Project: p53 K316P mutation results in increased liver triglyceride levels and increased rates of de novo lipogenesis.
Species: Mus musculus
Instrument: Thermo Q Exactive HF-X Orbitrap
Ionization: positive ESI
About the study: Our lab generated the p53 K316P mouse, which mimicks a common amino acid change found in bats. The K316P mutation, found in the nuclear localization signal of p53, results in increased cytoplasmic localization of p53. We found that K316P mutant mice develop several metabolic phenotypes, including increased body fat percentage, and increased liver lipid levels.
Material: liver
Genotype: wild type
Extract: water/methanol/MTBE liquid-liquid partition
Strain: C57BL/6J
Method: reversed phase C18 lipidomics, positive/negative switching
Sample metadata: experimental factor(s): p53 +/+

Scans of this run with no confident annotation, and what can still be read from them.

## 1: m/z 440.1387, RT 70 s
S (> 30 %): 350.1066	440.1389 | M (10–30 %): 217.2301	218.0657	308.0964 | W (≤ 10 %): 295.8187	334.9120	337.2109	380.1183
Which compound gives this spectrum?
C15H23N5NaO9+; most likely C15H23N5O9 as [M+Na]+. No structure assigned. This ion alone may not settle the call. Estimated probability 0.74.
Annotated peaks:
  440.1389 C15H23N5NaO9+ (precursor)
  380.1183 C13H19N5NaO7+ (loss of C2H4O2)

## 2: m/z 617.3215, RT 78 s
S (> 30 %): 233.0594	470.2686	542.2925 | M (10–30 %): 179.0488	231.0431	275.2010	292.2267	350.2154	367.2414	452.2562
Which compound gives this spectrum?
Mass differences fit C2H5NO2 to 542.2925.

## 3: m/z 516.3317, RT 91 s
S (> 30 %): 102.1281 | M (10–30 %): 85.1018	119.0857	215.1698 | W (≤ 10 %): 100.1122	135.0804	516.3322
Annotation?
Candidate ion formulas, none certain: C30H46NO6+ (78% of fragment height). Assuming C30H46NO6+: peaks explained: 135.0804 C9H11O+, 119.0857 C9H11+, 102.1281 C6H16N+, 85.1018 C6H13+.
